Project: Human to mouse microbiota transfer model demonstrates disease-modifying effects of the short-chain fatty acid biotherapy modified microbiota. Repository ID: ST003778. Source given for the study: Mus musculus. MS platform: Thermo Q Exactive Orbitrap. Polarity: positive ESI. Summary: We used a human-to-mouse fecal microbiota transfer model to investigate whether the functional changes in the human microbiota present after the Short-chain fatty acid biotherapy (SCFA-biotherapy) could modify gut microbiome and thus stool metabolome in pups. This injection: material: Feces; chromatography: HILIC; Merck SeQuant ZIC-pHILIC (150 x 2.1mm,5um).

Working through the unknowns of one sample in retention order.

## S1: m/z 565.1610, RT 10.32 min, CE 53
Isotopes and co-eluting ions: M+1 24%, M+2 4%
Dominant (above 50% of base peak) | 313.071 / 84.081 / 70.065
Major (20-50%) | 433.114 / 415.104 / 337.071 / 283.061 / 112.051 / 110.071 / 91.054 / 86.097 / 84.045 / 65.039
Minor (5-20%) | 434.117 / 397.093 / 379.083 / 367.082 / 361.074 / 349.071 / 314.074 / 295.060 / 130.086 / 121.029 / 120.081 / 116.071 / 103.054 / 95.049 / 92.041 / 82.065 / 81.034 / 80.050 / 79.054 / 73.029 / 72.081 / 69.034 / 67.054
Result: By mass alone: 130.086 C6H12NO2+, 120.081 C8H10N+, 116.071 C5H10NO2+, 112.051 C4H6N3O+, 110.071 C5H8N3+, 103.054 C8H7+, 95.049 C6H7O+, 91.054 C7H7+, 86.097 C5H12N+, 84.081 C5H10N+, 84.045 C4H6NO+, 82.065 C5H8N+, 81.034 C5H5O+, 80.050 C5H6N+, 79.054 C6H7+, 73.029 C3H5O2+, 72.081 C4H10N+, 70.065 C4H8N+, 69.034 C4H5O+, 67.054 C5H7+, 65.039 C5H5+. Possible markers: 110.071 (histidine immonium), 91.054 (benzyl or tropylium), 86.097 (leucine or isoleucine immonium). No formula scored well. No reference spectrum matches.

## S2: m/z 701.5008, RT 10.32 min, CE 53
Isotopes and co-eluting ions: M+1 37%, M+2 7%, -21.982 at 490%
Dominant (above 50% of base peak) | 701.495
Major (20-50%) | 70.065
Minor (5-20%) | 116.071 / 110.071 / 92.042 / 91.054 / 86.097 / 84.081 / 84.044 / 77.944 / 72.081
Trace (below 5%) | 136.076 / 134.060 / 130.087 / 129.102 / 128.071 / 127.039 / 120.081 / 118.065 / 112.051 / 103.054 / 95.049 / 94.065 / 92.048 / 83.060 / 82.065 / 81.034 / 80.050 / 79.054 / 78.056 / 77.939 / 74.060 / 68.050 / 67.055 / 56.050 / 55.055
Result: By mass alone: 136.076 C8H10NO+, 130.087 C6H12NO2+, 129.102 C6H13N2O+, 128.071 C6H10NO2+, 127.039 C6H7O3+, 120.081 C8H10N+, 118.065 C8H8N+, 116.071 C5H10NO2+, 112.051 C4H6N3O+, 110.071 C5H8N3+, 103.054 C8H7+, 95.049 C6H7O+, 94.065 C6H8N+, 91.054 C7H7+, 86.097 C5H12N+, 84.081 C5H10N+, 84.044 C4H6NO+, 83.060 C4H7N2+, 82.065 C5H8N+, 81.034 C5H5O+, 80.050 C5H6N+, 79.054 C6H7+, 78.056 C2H8NO2+, 74.060 C3H8NO+, 72.081 C4H10N+, 70.065 C4H8N+, 68.050 C4H6N+, 67.055 C5H7+, 56.050 C3H6N+, 55.055 C4H7+. Possible markers: 110.071 (histidine immonium), 91.054 (benzyl or tropylium), 86.097 (leucine or isoleucine immonium). No formula scored well. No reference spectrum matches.

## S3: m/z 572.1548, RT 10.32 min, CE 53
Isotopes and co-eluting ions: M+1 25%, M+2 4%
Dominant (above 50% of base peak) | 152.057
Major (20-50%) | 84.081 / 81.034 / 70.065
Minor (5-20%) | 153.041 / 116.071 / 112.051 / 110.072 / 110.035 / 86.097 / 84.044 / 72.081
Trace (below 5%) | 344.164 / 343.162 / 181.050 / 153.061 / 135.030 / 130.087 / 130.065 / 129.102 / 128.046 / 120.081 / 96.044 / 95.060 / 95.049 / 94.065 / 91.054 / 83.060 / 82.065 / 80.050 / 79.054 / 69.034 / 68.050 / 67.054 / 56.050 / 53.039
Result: By mass alone: 116.071 C5H10NO2+, 112.051 C4H6N3O+, 110.072 C5H8N3+, 110.035 C4H4N3O+, 86.097 C5H12N+, 84.081 C5H10N+, 84.044 C4H6NO+, 81.034 C5H5O+, 72.081 C4H10N+, 70.065 C4H8N+. Possible markers: 84.081 (lysine or pipecolate immonium), 70.065 (proline immonium). Candidate ion formulas, none certain: C30H23N5NaO6+ (score 0.11, explains 97%). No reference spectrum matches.

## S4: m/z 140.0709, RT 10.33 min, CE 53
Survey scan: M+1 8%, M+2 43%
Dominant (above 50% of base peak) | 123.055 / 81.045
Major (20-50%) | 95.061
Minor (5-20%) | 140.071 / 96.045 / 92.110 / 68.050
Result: Tentative composition C7H10NO2+. May be an in-source fragment. Much of the strong signal is not assigned to this ion.

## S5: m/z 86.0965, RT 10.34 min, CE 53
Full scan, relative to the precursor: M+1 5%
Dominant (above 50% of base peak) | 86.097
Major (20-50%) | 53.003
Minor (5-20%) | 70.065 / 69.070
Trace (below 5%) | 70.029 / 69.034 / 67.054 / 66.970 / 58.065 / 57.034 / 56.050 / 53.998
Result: Ion C5H12N+, likely [M+H]+ of C5H11N; structure open.

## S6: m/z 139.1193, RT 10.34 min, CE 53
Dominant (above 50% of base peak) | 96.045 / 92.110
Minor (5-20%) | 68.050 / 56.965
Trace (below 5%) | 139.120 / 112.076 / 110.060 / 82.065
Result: No formula scored well. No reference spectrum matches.

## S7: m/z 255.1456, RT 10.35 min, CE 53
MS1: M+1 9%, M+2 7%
Dominant (above 50% of base peak) | 255.146 [C11H19N4O3+ (precursor)] / 236.104 / 146.072 [C8H8N3+ loss of C3H11NO3]
Major (20-50%) | 150.103 [C8H12N3+ loss of C3H7NO3]
Minor (5-20%) | 238.106 / 237.106 / 227.140 / 218.094 / 213.135 [C9H17N4O2+ loss of C2H2O] / 195.125 [C9H15N4O+ loss of C2H4O2] / 191.118 / 175.124 / 172.088 [C10H10N3+ loss of CH9NO3] / 168.114 [C8H14N3O+ loss of C3H5NO2] / 162.092 [C10H12NO+ loss of CH7N3O2] / 158.072 [C9H8N3+ loss of C2H11NO3] / 157.064 [C9H7N3+•] / 152.119 [C8H14N3+ loss of C3H5NO3] / 148.113 [C10H14N+ loss of CH5N3O3] / 147.076 / 147.066 / 136.051 [C6H6N3O+ loss of C5H13NO2] / 133.064 / 129.055 [C6H9O3+ loss of C5H10N4] / 126.055 [C6H8NO2+ loss of C5H11N3O] / 118.040 [C6H4N3+ loss of C5H15NO3] / 111.044 [C6H7O2+ loss of C5H12N4O] / 110.071 [C5H8N3+ loss of C6H11NO3] / 98.071 [C4H8N3+ loss of C7H11NO3] / 93.055 [C3H9O3+ loss of C8H10N4] / 84.081 [C5H10N+ loss of C6H9N3O3] / 83.049 [C5H7O+ loss of C6H12N4O2] / 81.034 [C5H5O+ loss of C6H14N4O2] / 71.049 [C4H7O+ loss of C7H12N4O2] / 70.065 [C4H8N+ loss of C7H11N3O3] / 61.029 [C2H5O2+ loss of C9H14N4O]
Result: Tentative composition C11H19N4O3+. (p = 0.58)

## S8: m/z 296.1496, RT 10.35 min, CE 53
Dominant (above 50% of base peak) | 296.150 [C15H22NO5+ (precursor)]
Major (20-50%) | 243.087 / 206.118 [C12H16NO2+ loss of C3H6O3] / 84.081 [C5H10N+]
Minor (5-20%) | 261.098 / 225.076 [C11H13O5+ loss of C4H9N] / 207.122 / 163.099 [C10H13NO+•] / 162.092 [C10H12NO+ loss of C5H10O4] / 147.066 [C6H11O4+ loss of C9H11NO] / 130.087 [C6H12NO2+ loss of C9H10O3] / 126.092 [C7H12NO+ loss of C8H10O4] / 126.055 [C6H8NO2+ loss of C9H14O3] / 122.060 [C7H8NO+ loss of C8H14O4] / 120.081 [C8H10N+ loss of C7H12O5] / 111.044 [C6H7O2+ loss of C9H15NO3] / 110.071 / 108.045 [C6H6NO+ loss of C9H16O4] / 87.044 [C4H7O2+] / 81.034 [C5H5O+] / 70.065 [C4H8N+] / 69.034 [C4H5O+] / 67.054 [C5H7+]
Trace (below 5%) | 175.061 [C7H11O5+ loss of C8H11N] / 172.098 [C8H14NO3+ loss of C7H8O2] / 164.071 [C9H10NO2+ loss of C6H12O3] / 144.102 [C7H14NO2+ loss of C8H8O3] / 134.097 [C9H12N+ loss of C6H10O5] / 129.055 [C6H9O3+ loss of C9H13NO2] / 121.053 [C7H7NO+•] / 97.029 [C5H5O2+ loss of C10H17NO3] / 95.049 [C6H7O+] / 94.065 [C6H8N+] / 91.054 [C7H7+] / 83.049 [C5H7O+] / 80.050 [C5H6N+]
Result: Tentative composition C15H22NO5+. (p = 0.61) The spectrum may be mixed.

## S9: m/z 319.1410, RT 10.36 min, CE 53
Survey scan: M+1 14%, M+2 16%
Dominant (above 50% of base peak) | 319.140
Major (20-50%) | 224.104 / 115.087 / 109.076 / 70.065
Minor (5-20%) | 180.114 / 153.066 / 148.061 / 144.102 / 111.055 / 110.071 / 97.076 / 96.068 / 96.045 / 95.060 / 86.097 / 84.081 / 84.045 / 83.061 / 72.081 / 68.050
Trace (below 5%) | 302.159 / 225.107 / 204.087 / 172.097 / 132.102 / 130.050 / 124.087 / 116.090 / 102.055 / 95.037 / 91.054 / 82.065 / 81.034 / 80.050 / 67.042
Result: Candidate ion formulas, none certain: C15H19N4O4+ (score 0.64, explains 100%). If right, neutral C15H18N4O4, [M+H]+. If C15H19N4O4+: assigned ions: 224.104 C10H14N3O3+, 180.114 C9H14N3O+, 172.097 C8H14NO3+, 153.066 C7H9N2O2+, 148.061 C5H10NO4+, 144.102 C7H14NO2+, 132.102 C6H14NO2+, 130.050 C5H8NO3+, 124.087 C6H10N3+, 115.087 C5H11N2O+, 111.055 C5H7N2O+, 110.071 C5H8N3+, 109.076 C6H9N2+, 102.055 C4H8NO2+, 97.076 C5H9N2+, 96.045 C5H6NO+, 95.060 C5H7N2+, 91.054 C7H7+, 86.097 C5H12N+, 84.081 C5H10N+, 84.045 C4H6NO+, 83.061 C4H7N2+, 82.065 C5H8N+, 81.034 C5H5O+, 80.050 C5H6N+, 72.081 C4H10N+, 70.065 C4H8N+, 68.050 C4H6N+. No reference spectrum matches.

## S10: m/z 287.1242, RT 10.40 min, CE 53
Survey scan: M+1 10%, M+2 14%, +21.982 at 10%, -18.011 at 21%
Dominant (above 50% of base peak) | 287.124 [C12H19N2O6+ (precursor)] / 270.096 / 269.113 / 252.087 [C12H14NO5+ loss of H2O + NH3] / 227.103 [C10H15N2O4+ loss of C2H4O2] / 211.108 [C10H15N2O3+ loss of C2H4O3] / 210.077 [C10H12NO4+ loss of C2H7NO2] / 95.061 [C5H7N2+ loss of C7H12O6] / 70.065 [C4H8N+]
Major (20-50%) | 268.130 / 234.077 [C12H12NO4+ loss of 2 H2O + NH3] / 224.092 [C11H14NO4+ loss of CH5NO2] / 209.093 [C10H13N2O3+ loss of C2H6O3] / 184.098 [C9H14NO3+ loss of C3H5NO3] / 182.082 [C9H12NO3+ loss of C3H7NO3] / 126.055 [C6H8NO2+ loss of C6H11NO4] / 108.045 [C6H6NO+ loss of C6H13NO5] / 94.065 [C6H8N+ loss of C6H11NO6] / 84.081 [C5H10N+] / 82.065 [C5H8N+] / 80.050 [C5H6N+] / 68.050 [C4H6N+]
Minor (5-20%) | 251.103 [C12H15N2O4+ loss of 2 H2O] / 198.076 [C9H12NO4+ loss of C3H7NO2] / 174.076 [C7H12NO4+ loss of C5H7NO2] / 174.023 / 122.060 [C7H8NO+ loss of C5H11NO5] / 110.060 [C6H8NO+ loss of C6H11NO5] / 96.044 [C5H6NO+ loss of C7H13NO5] / 95.050 [C6H7O+ loss of C6H12N2O5] / 93.058 [C6H7N+•] / 91.054 [C7H7+ loss of C5H12N2O6] / 81.034 [C5H5O+] / 67.054 [C5H7+] / 65.039 [C5H5+] / 56.050 [C3H6N+]
Result: Tentative composition C12H19N2O6+. (p = 0.77)

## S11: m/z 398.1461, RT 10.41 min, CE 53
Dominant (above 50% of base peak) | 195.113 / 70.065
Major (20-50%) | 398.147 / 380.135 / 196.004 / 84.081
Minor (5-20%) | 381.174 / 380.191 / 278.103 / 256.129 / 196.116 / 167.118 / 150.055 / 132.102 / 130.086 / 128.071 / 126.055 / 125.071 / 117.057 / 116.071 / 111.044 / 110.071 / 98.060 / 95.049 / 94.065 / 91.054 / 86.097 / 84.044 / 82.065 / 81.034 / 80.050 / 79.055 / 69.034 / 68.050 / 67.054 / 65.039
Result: By mass alone: 167.118 C9H15N2O+, 132.102 C6H14NO2+, 130.086 C6H12NO2+, 128.071 C6H10NO2+, 126.055 C6H8NO2+, 125.071 C6H9N2O+, 116.071 C5H10NO2+, 111.044 C6H7O2+, 110.071 C5H8N3+, 98.060 C5H8NO+, 95.049 C6H7O+, 94.065 C6H8N+, 91.054 C7H7+, 86.097 C5H12N+, 84.081 C5H10N+, 84.044 C4H6NO+, 82.065 C5H8N+, 81.034 C5H5O+, 80.050 C5H6N+, 79.055 C6H7+, 70.065 C4H8N+, 69.034 C4H5O+, 68.050 C4H6N+, 67.054 C5H7+, 65.039 C5H5+. Possible markers: 84.081 (lysine or pipecolate immonium), 70.065 (proline immonium). Candidate ion formulas, none certain: C19H20N5O5+ (score 0.29, explains 90%). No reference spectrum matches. The spectrum may be mixed.

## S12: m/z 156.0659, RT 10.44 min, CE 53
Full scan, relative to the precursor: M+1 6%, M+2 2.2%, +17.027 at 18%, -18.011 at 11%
Dominant (above 50% of base peak) | 156.066 [C7H10NO3+ (precursor)] / 138.055 [C7H8NO2+ loss of H2O] / 138.019
Major (20-50%) | 111.055 / 110.060 [C6H8NO+ loss of CH2O2] / 82.065 [C5H8N+ loss of C2H2O3]
Minor (5-20%) | 139.059 / 139.050 / 139.022 / 128.082 / 111.044 [C6H7O2+ loss of CH3NO] / 110.071 / 86.060 [C4H8NO+ loss of C3H2O2] / 85.040 / 84.081 [C5H10N+ loss of C2O3] / 84.045 [C4H6NO+ loss of C3H4O2] / 67.042 / 65.039 [C5H5+ loss of C2H5NO3] / 64.018 [C4H2N+ loss of C3H8O3]
Trace (below 5%) | 128.071 [C6H10NO2+ loss of CO] / 114.055 / 112.040 / 111.092 / 109.076 / 97.040 / 96.044 / 95.060 / 92.050 [C6H6N+ loss of CH2O2 + H2O] / 83.060 / 83.049 / 81.034 / 80.050 / 69.045 / 68.050 [C4H6N+ loss of C3H4O3] / 67.054 [C5H7+ loss of C2H3NO3]
Result: Tentative composition C7H10NO3+. The call may need more than this one scan. (p = 0.82)

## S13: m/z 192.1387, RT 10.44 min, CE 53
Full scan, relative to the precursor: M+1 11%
Dominant (above 50% of base peak) | 192.139 [C12H18NO+ (precursor)] / 133.065 [C9H9O+ loss of C3H9N] / 105.070 [C8H9+ loss of C4H9NO]
Major (20-50%) | 58.065 [C3H8N+ dimethyliminium]
Minor (5-20%) | 174.077 / 146.061 / 134.068 / 111.055 / 106.073 / 103.054 [C8H7+ loss of C4H11NO] / 95.049 [C6H7O+ loss of C6H11N] / 79.054 [C6H7+ loss of C6H11NO]
Trace (below 5%) | 175.051 / 174.113 / 174.022 / 146.118 / 146.082 / 145.106 / 130.086 / 128.071 / 118.086 / 118.041 / 102.055 / 100.076 / 91.054 / 90.046 / 84.081 / 83.060 / 82.065 / 74.060 [C3H8NO+ loss of C9H10] / 71.049 / 70.065 [C4H8N+ loss of C8H10O] / 69.045 / 66.047 / 65.039 / 57.034
Result: Likely (4-acetylphenyl)methyl-trimethylazanium, CC(=O)c1ccc(C[N+](C)(C)C)cc1 (C12H18NO, [M]+). (p = 0.71).
Chance of each structure for C12H18NO [M]+: (4-acetylphenyl)methyl-trimethylazanium, CC(=O)c1ccc(C[N+](C)(C)C)cc1, p=0.71 | other, p=0.29

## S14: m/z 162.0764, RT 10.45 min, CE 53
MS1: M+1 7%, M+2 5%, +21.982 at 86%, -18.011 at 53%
Dominant (above 50% of base peak) | 144.066 [C6H10NO3+ loss of H2O] / 126.055 [C6H8NO2+ loss of 2 H2O] / 118.086 [C5H12NO2+ loss of CO2] / 116.107
Major (20-50%) | 116.071 [C5H10NO2+ loss of CH2O2] / 102.055 [C4H8NO2+ loss of C2H4O2] / 98.097 / 98.060 [C5H8NO+ loss of CH2O2 + H2O] / 96.068 / 86.060 [C4H8NO+ loss of C2H4O3] / 58.065 [C3H8N+ loss of C3H4O4]
Minor (5-20%) | 162.077 [C6H12NO4+ (precursor)] / 144.102 / 127.059 / 120.066 [C4H10NO3+ loss of C2H2O] / 101.024 [C4H5O3+ loss of C2H7NO] / 100.076 [C5H10NO+ loss of CH2O3] / 97.071 / 96.045 [C5H6NO+ loss of CH6O3] / 95.060 / 95.037 [C5H5NO+•] / 90.055 [C3H8NO2+ loss of C3H4O2] / 88.039 [C3H6NO2+ loss of C3H6O2] / 87.044 [C4H7O2+ loss of C2H5NO2] / 85.029 [C4H5O2+ loss of C2H7NO2] / 84.045 [C4H6NO+ loss of C2H6O3] / 75.044 [C3H7O2+ loss of C3H5NO2] / 74.060 [C3H8NO+ loss of C3H4O3] / 73.065 [C4H9O+ loss of C2H3NO3] / 70.065 [C4H8N+ loss of C2H4O4] / 70.029 [C3H4NO+ loss of C3H8O3] / 62.060 [C2H8NO+ loss of C4H4O3] / 60.081 [C3H10N+ loss of C3H2O4] / 59.073 / 56.050 [C3H6N+ loss of C3H6O4]
Trace (below 5%) | 105.034
Result: Ion C6H12NO4+, likely [M+H]+ of C6H11NO4; structure open. (p = 0.84)

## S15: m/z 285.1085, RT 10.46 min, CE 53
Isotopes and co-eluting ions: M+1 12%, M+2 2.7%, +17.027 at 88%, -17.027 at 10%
Dominant (above 50% of base peak) | 250.071 [C12H12NO5+ loss of H2O + NH3] / 225.087 [C10H13N2O4+ loss of C2H4O2] / 208.061 [C10H10NO4+ loss of C2H7NO2] / 180.066 [C9H10NO3+ loss of C3H7NO3] / 95.060 [C5H7N2+ loss of C7H10O6]
Major (20-50%) | 268.131 / 232.061 [C12H10NO4+ loss of 2 H2O + NH3] / 222.077 [C11H12NO4+ loss of CH5NO2] / 207.076 [C10H11N2O3+ loss of C2H6O3] / 182.081 [C9H12NO3+ loss of C3H5NO3] / 136.076 [C8H10NO+ loss of C4H7NO5] / 84.081 [C5H10N+] / 80.050 [C5H6N+] / 70.065 [C4H8N+]
Minor (5-20%) | 285.112 [C12H17N2O6+ (precursor)] / 251.075 / 249.088 [C12H13N2O4+ loss of 2 H2O] / 241.130 / 209.064 / 203.143 / 181.097 [C9H13N2O2+ loss of C3H4O4] / 174.076 [C7H12NO4+ loss of C5H5NO2] / 156.077 / 152.071 [C8H10NO2+ loss of C4H7NO4] / 115.076 [C6H11O2+ loss of C6H6N2O4] / 110.071 / 108.081 [C7H10N+ loss of C5H7NO6] / 108.045 [C6H6NO+ loss of C6H11NO5] / 106.065 [C7H8N+ loss of C5H9NO6] / 94.065 [C6H8N+ loss of C6H9NO6] / 91.054 [C7H7+ loss of C5H10N2O6] / 82.065 [C5H8N+] / 81.034 [C5H5O+] / 79.054 [C6H7+] / 68.050 [C4H6N+] / 65.039 [C5H5+]
Result: Tentative composition C12H17N2O6+. (p = 0.64)
